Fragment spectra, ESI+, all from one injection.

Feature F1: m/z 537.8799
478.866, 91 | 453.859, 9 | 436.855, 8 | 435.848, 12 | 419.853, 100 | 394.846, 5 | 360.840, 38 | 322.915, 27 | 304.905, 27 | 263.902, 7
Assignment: Likely inorganic or metal-containing ion. Confidence 0.80. Elutes at 18.0 min.

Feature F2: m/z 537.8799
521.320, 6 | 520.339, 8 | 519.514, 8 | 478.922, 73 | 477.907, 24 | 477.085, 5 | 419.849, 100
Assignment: Likely inorganic or metal-containing ion. Confidence 0.80. Elutes at 18.0 min.

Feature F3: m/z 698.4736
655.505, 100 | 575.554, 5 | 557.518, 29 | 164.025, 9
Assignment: Composition C36H70NNaO8P+; not identified further. This scan alone may not settle the call. Elutes at 18.2 min.

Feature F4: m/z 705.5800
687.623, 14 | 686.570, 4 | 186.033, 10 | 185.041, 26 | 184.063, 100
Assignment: Ion formula probably C40H82O7P+. This scan alone may not settle the call. Much of the strong signal is not assigned to this ion. Elutes at 18.3 min.

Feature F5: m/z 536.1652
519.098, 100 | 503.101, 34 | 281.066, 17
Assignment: Likely siloxane background ion. This scan alone may not settle the call. Confidence 0.93. Elutes at 18.9 min.

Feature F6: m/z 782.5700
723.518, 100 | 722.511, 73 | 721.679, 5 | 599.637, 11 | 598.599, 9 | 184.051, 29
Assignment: Ion formula probably C44H81NO8P+. Class: Glycerophospholipids. This scan alone may not settle the call. Confidence 0.75. Elutes at 19.1 min.
Assigned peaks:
  723.518 C41H74NO7P+•
  722.511 C41H73NO7P+ (C3H8O lost)

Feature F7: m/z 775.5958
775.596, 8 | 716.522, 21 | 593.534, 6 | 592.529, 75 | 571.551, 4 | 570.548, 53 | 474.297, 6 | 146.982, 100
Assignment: Ion formula probably C42H84N2O8P+. This scan alone may not settle the call. Confidence 0.75. Elutes at 19.5 min.
Assigned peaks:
  775.596 C42H84N2O8P+ precursor
  716.522 C39H75NO8P+ (C3H9N lost)
  592.529 C37H70NO4+
  570.548 C35H72NO4+
  474.297 C24H45NO6P+

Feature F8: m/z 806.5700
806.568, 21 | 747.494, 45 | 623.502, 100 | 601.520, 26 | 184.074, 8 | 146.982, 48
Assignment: Probably PC 36:3, C44H82NO8P, as [M+Na]+. Confidence 0.84. Elutes at 19.8 min.
Assigned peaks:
  806.568 C44H82NNaO8P+ precursor
  747.494 C41H73NaO8P+ (C3H9N lost)
  146.982 C2H5NaO4P+

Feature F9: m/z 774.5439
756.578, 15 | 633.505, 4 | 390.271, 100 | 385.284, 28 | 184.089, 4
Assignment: Ion formula probably C45H77NO7P+. This scan alone may not settle the call. Elutes at 20.0 min.

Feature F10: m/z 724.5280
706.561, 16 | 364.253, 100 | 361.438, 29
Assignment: Probably PE 36:3, C41H76NO8P, as [M+H-H2O]+. Confidence 0.72. Elutes at 20.3 min.

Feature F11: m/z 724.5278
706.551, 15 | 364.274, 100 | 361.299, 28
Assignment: Tentatively the lipid PE 36:3 (C41H76NO8P, [M+H-H2O]+). This scan alone may not settle the call. Confidence 0.68. Elutes at 20.4 min.

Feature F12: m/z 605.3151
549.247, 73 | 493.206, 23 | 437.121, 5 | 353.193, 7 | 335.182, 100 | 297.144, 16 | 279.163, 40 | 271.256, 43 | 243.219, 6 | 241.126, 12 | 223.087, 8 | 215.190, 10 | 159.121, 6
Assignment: Composition C33H51O6P2+; not identified further. This scan alone may not settle the call. Much of the strong signal is not assigned to this ion. Elutes at 20.4 min.

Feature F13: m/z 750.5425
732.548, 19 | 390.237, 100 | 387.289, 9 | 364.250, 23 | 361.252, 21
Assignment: Ion formula probably C43H77NO7P+. This scan alone may not settle the call. Elutes at 20.5 min.

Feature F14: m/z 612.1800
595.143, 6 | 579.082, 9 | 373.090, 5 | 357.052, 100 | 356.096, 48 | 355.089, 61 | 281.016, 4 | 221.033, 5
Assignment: Likely siloxane background ion. This scan alone may not settle the call. Confidence 0.92. Elutes at 20.5 min.

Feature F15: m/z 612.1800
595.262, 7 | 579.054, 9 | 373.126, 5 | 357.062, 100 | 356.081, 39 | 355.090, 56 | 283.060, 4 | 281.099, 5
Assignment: Likely siloxane background ion. This scan alone may not settle the call. Confidence 0.84. Elutes at 20.7 min.

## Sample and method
Species: Homo sapiens
MS platform: LTQ Velos ETD
Study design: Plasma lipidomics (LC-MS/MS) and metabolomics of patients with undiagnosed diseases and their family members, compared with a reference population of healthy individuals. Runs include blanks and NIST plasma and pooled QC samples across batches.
Material: blood plasma
Method: LC-MS/MS lipidomics, positive mode
Clinical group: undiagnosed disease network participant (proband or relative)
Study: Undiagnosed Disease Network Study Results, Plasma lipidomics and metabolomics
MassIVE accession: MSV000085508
